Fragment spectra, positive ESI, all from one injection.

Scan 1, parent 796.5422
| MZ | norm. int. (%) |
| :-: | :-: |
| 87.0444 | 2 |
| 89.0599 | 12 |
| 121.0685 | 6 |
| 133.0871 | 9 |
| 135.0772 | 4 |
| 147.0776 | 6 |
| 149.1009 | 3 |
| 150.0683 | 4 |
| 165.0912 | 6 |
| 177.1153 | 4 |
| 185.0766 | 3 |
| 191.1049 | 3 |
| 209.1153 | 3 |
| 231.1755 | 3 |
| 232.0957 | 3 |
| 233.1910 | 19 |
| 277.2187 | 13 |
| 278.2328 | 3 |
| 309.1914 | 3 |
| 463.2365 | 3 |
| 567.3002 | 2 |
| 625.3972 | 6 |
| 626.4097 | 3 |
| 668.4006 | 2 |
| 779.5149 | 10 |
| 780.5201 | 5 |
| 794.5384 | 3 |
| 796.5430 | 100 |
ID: Composition C40H78NO14+; not identified further. A better scan would help confirm this. RT 12.6 min.
Fragment ions: 87.0444 = C4H7O2+; 89.0599 = C4H9O2+; 165.0912 = C10H13O2+; 191.1049 = C12H15O2+; 209.1153 = C12H17O3+; 231.1755 = C16H23O+; 232.0957 = C13H14NO3+; 278.2328 = C14H32NO4+; 309.1914 = C14H29O7+; 463.2365 = C18H39O13+; 567.3002 = C26H47O13+; 626.4097 = C30H60NO12+ loss of C10H18O2; 779.5149 = C40H75O14+ loss of NH3

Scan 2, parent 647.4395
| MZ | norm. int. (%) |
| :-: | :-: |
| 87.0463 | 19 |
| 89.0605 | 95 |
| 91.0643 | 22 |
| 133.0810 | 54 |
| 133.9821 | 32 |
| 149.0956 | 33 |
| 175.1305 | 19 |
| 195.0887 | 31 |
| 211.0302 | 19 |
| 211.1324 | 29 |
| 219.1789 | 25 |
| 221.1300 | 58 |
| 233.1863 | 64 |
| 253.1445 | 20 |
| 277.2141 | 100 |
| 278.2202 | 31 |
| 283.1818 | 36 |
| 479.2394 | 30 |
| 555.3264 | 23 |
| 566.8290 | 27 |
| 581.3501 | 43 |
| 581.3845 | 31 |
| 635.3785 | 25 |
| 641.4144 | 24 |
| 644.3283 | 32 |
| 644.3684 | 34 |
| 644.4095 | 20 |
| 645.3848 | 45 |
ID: Tentative composition C34H63O11+. A better scan would help confirm this. Much of the strong signal is not assigned to this ion. RT 12.7 min.

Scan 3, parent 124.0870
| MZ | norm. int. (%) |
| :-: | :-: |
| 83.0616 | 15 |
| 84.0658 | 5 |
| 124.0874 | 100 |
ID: Composition C6H10N3+; not identified further. A better scan would help confirm this. RT 12.7 min.
Fragment ions: 83.0616 = C4H7N2+ loss of C2H3N; 124.0874 = C6H10N3+ precursor

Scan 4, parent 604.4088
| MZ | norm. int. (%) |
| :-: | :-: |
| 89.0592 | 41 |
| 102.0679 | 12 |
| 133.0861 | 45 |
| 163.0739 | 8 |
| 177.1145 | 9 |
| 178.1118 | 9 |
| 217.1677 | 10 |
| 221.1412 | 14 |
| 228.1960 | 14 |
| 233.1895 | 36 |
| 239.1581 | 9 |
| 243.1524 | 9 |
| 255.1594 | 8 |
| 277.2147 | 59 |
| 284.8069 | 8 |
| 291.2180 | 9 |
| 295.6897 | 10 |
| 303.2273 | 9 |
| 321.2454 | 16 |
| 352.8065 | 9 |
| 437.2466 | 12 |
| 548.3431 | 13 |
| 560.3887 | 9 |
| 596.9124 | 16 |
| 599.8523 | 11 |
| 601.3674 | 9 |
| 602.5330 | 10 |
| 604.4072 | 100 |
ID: Tentative composition C32H59O10+. What was isolated is the M+1 isotope of that ion. RT 12.7 min.

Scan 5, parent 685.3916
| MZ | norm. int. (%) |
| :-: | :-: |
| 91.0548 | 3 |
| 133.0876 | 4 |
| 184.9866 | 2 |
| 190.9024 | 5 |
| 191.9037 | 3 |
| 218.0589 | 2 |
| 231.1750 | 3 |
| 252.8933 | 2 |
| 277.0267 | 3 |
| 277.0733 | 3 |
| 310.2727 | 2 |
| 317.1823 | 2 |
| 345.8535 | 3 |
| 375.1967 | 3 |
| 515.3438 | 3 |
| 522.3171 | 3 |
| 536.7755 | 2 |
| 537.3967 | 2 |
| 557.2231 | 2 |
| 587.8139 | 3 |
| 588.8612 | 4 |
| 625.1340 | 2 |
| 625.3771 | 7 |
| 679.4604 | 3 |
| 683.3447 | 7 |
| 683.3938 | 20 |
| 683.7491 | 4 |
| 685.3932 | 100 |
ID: Tentative composition C34H62KO11+. This ion alone may not settle the call. RT 12.7 min.

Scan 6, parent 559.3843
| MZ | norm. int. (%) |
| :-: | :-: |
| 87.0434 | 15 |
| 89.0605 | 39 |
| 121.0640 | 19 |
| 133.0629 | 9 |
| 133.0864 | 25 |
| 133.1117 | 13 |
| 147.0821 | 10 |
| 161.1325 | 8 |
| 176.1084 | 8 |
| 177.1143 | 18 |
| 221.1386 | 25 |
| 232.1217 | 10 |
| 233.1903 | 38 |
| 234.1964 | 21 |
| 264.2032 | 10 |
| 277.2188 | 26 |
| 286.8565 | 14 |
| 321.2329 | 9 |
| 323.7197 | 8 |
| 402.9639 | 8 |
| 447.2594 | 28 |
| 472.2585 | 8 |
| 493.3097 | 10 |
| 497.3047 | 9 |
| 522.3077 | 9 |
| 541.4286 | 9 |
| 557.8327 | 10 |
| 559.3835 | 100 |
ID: Tentative composition C30H55O9+. RT 12.7 min.
Structure candidates for C30H54O9 [M+H]+, most likely first: Anapoe-X-114, CC(C)(C)CC(C)(C)c1ccc(OCCOCCOCCOCCOCCOCCOCCOCCO)cc1 0.19; CCCCCCCCCCc1ccc(OC(O)COCCOCCOCCOCCOCCOCCO)cc1 0.10; CCCCCCCCc1ccc(OCCOCCOCCOCCOCCOCCOCCOCCO)cc1 0.07; CCCCCCCCc1ccccc1OCCOCCOCCOCCOCCOCCOCCOCCO 0.06; CC(C)CCCCCOCCOCCOCCOCCOCCOCCOCCOCCOc1ccccc1 0.05; not listed 0.53
Fragment ions: 87.0434 = C4H7O2+; 89.0605 = C4H9O2+; 121.0640 = C8H9O+; 133.0629 = C9H9O+; 133.0864 = C6H13O3+; 161.1325 = C12H17+; 221.1386 = C10H21O5+; 447.2594 = C22H39O9+ loss of C8H16; 493.3097 = C28H45O7+ loss of C2H10O2; 497.3047 = C27H45O8+ loss of C3H10O; 559.3835 = C30H55O9+ precursor

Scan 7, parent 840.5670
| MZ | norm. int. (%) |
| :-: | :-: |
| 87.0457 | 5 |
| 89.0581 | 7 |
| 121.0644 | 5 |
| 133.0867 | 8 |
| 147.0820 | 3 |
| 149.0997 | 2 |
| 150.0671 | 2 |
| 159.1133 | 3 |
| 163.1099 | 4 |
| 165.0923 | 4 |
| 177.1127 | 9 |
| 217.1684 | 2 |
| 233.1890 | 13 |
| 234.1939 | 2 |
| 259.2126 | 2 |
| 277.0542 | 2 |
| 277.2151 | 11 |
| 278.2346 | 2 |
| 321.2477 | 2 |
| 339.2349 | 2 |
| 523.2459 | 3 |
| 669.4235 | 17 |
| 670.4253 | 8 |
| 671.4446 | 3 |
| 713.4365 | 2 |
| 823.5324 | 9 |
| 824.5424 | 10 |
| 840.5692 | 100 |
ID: Tentative composition C42H82NO15+. RT 12.8 min.
Structure candidates for C42H78O15 [M+NH4]+, most likely first: Triton X-100.14, CC(C)(C)CC(C)(C)c1ccc(OCCOCCOCCOCCOCCOCCOCCOCCOCCOCCOCCOCCOCCOCCO)cc1 0.14; CCCCCCCCc1ccc(OCCOCCOCCOCCOCCOCCOCCOCCOCCOCCOCCOCCOCCOCCO)cc1 0.09; not listed 0.77
Fragment ions: 89.0581 = C4H9O2+; 121.0644 = C8H9O+; 133.0867 = C6H13O3+; 163.1099 = C11H15O+; 277.0542 = C10H13O9+; 277.2151 = C18H29O2+; 339.2349 = C16H35O7+; 823.5324 = C42H79O15+ loss of NH3; 840.5692 = C42H82NO15+ precursor

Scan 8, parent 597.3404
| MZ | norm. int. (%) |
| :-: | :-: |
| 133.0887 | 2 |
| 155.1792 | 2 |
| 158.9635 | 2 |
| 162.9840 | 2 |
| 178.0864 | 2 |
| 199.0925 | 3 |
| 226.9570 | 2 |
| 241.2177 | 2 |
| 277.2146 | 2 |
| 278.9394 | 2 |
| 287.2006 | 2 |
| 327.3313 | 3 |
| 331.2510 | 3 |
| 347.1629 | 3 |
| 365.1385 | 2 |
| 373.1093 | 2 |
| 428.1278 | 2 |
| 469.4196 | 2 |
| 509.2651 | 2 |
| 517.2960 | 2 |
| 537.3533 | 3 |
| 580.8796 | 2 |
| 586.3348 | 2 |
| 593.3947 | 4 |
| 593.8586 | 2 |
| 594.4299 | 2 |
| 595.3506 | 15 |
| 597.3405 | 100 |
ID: Composition C30H54KO9+; not identified further. This ion alone may not settle the call. RT 12.8 min.

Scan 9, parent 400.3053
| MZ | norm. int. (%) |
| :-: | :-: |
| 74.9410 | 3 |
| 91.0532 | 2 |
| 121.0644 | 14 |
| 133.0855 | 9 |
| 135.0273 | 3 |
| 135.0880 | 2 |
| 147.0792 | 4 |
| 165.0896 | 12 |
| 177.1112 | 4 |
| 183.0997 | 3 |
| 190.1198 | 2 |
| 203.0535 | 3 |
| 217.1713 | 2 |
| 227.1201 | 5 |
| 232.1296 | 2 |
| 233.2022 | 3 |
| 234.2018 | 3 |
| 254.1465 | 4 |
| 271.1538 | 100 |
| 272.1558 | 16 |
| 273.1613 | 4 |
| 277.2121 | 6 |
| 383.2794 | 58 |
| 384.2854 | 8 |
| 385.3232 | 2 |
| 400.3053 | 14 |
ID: Tentatively Triton X-45(n=4), CC(C)(C)CC(C)(C)c1ccc(OCCOCCOCCOCCO)cc1 (C22H38O5, [M+NH4]+). RT 12.8 min.
Structure candidates for C22H38O5 [M+NH4]+, most likely first: Triton X-45(n=4), CC(C)(C)CC(C)(C)c1ccc(OCCOCCOCCOCCO)cc1 0.65; CCCCCC(C)(C)c1ccc(OCCOCCOCCOCCO)cc1 0.03; not listed 0.32
Fragment ions: 121.0644 = C8H9O+; 165.0896 = C10H13O2+; 271.1538 = C14H23O5+ loss of C8H19N; 383.2794 = C22H39O5+ loss of NH3; 400.3053 = C22H42NO5+ precursor

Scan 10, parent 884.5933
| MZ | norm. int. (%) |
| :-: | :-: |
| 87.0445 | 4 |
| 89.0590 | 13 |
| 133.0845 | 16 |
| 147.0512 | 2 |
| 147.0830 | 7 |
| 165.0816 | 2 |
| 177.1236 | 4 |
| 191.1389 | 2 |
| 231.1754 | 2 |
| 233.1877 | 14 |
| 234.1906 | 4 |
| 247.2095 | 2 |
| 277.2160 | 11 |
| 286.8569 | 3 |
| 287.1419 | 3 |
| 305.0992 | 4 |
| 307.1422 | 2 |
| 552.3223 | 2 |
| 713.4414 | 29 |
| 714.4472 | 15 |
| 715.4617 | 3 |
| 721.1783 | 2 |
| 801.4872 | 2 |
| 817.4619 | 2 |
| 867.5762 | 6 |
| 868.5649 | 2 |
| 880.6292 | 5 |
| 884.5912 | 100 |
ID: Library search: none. No confident formula. Fragments with one fitting formula: 89.0590 C4H9O2+, 87.0445 C4H7O2+. RT 12.8 min.

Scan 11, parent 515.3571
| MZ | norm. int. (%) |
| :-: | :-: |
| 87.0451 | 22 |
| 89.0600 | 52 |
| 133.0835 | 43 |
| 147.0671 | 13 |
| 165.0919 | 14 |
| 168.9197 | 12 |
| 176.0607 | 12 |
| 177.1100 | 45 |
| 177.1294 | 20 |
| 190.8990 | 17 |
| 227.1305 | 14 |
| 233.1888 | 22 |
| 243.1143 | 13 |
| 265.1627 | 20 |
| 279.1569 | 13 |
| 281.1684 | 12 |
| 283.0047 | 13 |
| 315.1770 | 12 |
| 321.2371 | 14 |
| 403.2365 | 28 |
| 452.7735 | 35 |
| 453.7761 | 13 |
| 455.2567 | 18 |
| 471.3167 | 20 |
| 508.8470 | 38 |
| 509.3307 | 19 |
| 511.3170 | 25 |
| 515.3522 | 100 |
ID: Tentative composition C28H51O8+. A better scan would help confirm this. Much of the strong signal is not assigned to this ion. RT 12.8 min.

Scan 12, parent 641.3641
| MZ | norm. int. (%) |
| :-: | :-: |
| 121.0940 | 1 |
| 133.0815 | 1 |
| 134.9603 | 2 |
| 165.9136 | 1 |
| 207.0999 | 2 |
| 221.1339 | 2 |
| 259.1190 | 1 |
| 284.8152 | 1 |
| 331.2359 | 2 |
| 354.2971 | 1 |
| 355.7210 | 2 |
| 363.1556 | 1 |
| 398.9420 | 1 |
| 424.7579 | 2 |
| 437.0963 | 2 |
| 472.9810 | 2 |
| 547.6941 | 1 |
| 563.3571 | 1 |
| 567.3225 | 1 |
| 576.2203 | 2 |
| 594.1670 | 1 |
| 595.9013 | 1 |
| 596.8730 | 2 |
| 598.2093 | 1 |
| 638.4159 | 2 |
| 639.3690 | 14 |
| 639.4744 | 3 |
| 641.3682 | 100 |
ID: Composition C32H58KO10+; not identified further. This ion alone may not settle the call. RT 12.9 min.

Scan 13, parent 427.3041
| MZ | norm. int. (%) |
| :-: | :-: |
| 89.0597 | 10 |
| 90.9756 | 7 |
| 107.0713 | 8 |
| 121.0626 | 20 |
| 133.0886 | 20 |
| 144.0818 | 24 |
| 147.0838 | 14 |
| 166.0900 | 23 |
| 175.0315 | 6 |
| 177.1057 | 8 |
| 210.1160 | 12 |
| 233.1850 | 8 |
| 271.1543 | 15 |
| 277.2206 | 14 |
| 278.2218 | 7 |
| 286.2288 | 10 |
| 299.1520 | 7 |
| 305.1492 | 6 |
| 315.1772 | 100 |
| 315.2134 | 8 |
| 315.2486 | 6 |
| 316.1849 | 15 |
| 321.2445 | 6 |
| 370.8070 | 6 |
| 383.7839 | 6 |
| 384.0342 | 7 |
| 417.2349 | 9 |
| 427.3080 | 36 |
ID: Tentative composition C24H43O6+. This ion alone may not settle the call. RT 12.9 min.

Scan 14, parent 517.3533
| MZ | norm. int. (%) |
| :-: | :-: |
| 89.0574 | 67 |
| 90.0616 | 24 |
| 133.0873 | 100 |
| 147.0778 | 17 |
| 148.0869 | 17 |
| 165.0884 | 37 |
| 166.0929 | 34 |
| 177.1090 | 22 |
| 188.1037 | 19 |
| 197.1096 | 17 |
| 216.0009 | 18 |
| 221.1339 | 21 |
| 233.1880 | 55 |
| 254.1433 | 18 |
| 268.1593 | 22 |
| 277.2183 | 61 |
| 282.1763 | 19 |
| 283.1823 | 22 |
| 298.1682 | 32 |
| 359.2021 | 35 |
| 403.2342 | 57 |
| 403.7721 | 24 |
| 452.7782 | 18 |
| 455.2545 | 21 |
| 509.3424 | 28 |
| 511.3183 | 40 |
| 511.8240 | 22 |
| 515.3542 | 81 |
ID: Tentative composition C31H49O6+. A better scan would help confirm this. Much of the strong signal is not assigned to this ion. RT 12.9 min.

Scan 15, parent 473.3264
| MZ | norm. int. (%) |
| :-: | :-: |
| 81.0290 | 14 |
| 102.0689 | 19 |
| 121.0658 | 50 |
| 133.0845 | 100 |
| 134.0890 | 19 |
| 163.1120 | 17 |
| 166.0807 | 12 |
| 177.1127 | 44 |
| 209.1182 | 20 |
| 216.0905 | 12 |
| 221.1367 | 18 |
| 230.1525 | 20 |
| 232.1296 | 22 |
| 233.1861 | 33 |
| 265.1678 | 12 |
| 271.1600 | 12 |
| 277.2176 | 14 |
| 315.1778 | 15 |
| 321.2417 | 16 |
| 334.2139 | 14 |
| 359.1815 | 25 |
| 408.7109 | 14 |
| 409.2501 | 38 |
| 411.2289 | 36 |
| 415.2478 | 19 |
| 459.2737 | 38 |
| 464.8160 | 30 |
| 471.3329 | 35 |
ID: Tentative composition C26H47O7+. What was isolated is the M+2 isotope of that ion. RT 12.9 min.

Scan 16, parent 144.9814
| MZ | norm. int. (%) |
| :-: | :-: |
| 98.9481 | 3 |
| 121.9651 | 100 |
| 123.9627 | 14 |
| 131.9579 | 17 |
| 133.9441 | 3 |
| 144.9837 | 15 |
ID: Likely inorganic or metal-containing ion. RT 12.9 min.

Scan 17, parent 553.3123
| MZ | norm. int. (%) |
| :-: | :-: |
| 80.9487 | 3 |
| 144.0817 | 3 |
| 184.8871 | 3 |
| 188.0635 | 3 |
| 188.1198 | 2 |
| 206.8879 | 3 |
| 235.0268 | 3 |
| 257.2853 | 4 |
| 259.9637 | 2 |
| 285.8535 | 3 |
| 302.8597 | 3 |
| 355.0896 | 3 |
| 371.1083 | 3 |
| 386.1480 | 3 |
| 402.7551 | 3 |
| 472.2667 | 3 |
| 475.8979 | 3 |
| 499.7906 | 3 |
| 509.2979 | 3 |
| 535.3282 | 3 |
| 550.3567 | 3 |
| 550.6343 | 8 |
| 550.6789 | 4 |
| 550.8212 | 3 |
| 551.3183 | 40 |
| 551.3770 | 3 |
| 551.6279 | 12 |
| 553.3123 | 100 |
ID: Tentative composition C28H50KO8+. This ion alone may not settle the call. RT 12.9 min.

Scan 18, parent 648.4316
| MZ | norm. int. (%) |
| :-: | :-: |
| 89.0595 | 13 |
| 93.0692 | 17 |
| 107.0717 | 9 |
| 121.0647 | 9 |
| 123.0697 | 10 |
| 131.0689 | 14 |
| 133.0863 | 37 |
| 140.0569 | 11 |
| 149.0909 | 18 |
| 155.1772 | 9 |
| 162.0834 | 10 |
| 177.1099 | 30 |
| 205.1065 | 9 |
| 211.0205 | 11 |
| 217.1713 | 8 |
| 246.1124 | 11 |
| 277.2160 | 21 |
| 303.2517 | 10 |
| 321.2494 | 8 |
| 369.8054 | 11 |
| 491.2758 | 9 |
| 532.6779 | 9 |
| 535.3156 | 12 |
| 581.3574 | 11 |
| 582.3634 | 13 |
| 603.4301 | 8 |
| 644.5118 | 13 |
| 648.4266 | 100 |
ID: Tentative composition C33H62NO11+. The call may need more than this one scan. RT 13.0 min.
Fragment ions: 89.0595 = C4H9O2+; 93.0692 = C7H9+; 121.0647 = C8H9O+; 131.0689 = C6H11O3+; 133.0863 = C6H13O3+; 205.1065 = C9H17O5+; 246.1124 = C14H16NO3+; 277.2160 = C18H29O2+; 303.2517 = C17H35O4+; 582.3634 = C31H52NO9+ loss of C2H10O2; 648.4266 = C33H62NO11+ precursor

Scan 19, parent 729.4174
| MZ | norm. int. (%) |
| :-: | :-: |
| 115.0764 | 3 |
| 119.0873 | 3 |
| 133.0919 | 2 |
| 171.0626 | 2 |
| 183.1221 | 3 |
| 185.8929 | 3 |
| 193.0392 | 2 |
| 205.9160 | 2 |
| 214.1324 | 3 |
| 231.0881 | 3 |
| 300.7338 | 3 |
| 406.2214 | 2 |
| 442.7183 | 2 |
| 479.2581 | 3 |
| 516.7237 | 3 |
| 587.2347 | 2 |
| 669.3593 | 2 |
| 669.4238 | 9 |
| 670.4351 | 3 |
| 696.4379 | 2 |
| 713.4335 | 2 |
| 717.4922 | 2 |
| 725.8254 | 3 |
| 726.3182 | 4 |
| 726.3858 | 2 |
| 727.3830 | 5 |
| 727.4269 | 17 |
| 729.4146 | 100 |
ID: Tentative composition C39H62NaO11+. A better scan would help confirm this. RT 13.0 min.

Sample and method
Organism or sample type: Citrus sinensis
Mass spectrometer: maXis 4G
Extract: ethanol (100%)
Material: leaf
Dataset: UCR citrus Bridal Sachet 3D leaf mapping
